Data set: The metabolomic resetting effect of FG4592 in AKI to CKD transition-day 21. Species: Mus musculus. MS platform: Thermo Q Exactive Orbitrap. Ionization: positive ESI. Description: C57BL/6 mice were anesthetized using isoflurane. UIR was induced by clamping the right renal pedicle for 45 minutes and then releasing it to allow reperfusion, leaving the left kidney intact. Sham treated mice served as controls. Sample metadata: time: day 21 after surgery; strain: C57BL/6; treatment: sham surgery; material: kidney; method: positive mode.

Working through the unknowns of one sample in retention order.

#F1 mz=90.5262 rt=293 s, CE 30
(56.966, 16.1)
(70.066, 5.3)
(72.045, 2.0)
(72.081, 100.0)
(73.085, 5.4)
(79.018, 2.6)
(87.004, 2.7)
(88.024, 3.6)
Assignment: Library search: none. No formula scored well. The spectrum may be mixed.

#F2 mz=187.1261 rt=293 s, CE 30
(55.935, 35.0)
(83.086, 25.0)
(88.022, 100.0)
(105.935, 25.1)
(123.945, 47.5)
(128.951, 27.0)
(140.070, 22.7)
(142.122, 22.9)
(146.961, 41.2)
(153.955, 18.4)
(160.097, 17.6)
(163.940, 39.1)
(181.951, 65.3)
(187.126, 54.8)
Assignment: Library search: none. No formula scored well. Low-mass fragments fit 83.086 C6H11+. The spectrum may be mixed.

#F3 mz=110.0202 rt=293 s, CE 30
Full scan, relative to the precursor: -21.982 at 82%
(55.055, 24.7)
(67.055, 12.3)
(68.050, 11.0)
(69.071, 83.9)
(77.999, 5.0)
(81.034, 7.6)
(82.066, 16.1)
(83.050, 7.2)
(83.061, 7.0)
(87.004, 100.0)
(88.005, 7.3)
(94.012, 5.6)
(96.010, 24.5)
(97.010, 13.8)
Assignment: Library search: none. No formula scored well.

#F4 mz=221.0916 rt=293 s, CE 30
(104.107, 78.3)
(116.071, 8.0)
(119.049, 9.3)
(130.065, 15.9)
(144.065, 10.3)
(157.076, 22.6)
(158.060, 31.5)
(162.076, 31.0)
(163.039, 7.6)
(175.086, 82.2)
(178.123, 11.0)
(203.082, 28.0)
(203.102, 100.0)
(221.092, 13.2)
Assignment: C11H13N2O3+; most likely C11H12N2O3 as [M+H]+. No structure assigned. Some main peaks are unassigned, so the spectrum may be mixed. The spectrum may be mixed.

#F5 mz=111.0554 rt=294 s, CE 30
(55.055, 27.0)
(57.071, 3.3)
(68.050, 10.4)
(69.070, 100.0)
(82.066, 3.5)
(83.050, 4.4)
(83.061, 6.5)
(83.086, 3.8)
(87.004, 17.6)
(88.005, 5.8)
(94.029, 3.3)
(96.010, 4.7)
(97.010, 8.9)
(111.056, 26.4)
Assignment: Best ion formula, uncertain: C5H7N2O+. The call may need more than this one scan. Some main peaks are unassigned, so the spectrum may be mixed. The spectrum may be mixed.

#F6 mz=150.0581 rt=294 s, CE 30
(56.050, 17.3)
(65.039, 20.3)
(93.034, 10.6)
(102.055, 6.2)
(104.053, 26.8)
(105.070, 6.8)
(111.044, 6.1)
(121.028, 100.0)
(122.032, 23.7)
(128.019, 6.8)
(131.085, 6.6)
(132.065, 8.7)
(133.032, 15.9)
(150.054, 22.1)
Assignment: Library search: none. No formula scored well. Low-mass fragments fit 102.055 C4H8NO2+. The spectrum may be mixed.

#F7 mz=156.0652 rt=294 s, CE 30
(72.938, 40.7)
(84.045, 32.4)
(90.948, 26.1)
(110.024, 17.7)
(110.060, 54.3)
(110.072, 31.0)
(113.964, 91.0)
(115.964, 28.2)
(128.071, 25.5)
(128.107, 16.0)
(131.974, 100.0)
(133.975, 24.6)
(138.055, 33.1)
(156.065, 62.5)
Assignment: Best ion formula, uncertain: C7H10NO3+. Another ion of the same compound would help confirm this. The spectrum may be mixed.

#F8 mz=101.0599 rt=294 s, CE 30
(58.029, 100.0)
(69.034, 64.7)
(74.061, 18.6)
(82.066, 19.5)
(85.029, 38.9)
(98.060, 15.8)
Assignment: C5H9O2+; most likely C5H8O2 as [M+H]+. No structure assigned. The spectrum may be mixed.

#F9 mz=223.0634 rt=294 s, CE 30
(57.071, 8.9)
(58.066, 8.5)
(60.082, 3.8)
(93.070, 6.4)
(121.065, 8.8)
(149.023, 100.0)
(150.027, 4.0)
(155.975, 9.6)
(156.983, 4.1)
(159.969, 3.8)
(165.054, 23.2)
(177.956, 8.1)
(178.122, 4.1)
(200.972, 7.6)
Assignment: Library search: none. No formula scored well. Low-mass fragments fit 121.065 C8H9O+, 93.070 C7H9+, 58.066 C3H8N+. The spectrum may be mixed.

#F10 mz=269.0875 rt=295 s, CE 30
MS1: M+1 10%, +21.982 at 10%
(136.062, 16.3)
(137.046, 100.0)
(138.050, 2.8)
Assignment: [M+H]+ of C10H12N4O5; probably Inosine, O=c1nc[nH]c2c1ncn2C1OC(CO)C(O)C1O or a near isomer.
Possible structures for C10H12N4O5 [M+H]+ (probability): Inosine, O=c1nc[nH]c2c1ncn2C1OC(CO)C(O)C1O, p=0.45 | something else, p=0.55
Peaks: 137.046 C5H5N4O+

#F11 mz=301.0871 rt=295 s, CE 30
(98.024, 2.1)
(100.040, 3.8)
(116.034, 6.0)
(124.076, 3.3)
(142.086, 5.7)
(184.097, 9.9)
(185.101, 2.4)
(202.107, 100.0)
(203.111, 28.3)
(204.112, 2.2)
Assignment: [M+H]+ of C9H18NO8P, probably Phosphopantothenic acid, CC(C)(COP(=O)(O)O)C(O)C(=O)NCCC(=O)O. What was isolated is the M+1 isotope of that ion. The spectrum may be mixed.

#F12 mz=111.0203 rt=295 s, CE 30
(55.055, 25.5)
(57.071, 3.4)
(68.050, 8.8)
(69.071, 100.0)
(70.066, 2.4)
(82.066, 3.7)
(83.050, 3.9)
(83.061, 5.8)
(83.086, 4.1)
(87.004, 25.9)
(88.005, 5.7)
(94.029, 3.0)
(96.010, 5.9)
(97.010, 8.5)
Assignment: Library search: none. No formula scored well. The spectrum may be mixed.

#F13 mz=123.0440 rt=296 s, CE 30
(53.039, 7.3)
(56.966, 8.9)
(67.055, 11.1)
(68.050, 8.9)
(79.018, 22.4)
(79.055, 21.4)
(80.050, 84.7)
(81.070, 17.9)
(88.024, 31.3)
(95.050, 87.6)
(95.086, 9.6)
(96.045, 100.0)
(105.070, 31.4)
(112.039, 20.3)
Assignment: Best ion formula, uncertain: C7H7O2+. The spectrum may be mixed.

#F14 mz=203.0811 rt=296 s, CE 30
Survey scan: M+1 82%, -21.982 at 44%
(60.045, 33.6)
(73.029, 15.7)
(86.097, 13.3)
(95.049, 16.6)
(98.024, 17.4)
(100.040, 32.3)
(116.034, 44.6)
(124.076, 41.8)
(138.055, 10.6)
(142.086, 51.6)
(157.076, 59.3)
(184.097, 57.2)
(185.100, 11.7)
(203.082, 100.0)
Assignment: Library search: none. No formula scored well. Neutral losses: CH2O2 to 157.076. Low-mass fragments fit 157.076 C10H9N2+, 124.076 C7H10NO+, 100.040 C4H6NO2+, 98.024 C4H4NO2+, 95.049 C6H7O+, 73.029 C3H5O2+, 60.045 C2H6NO+.

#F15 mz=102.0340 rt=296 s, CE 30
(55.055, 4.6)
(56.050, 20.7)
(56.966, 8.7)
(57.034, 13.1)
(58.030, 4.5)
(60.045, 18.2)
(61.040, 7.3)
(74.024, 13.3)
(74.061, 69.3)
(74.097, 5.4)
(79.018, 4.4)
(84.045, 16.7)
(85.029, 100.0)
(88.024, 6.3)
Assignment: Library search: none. No formula scored well. The spectrum may be mixed.
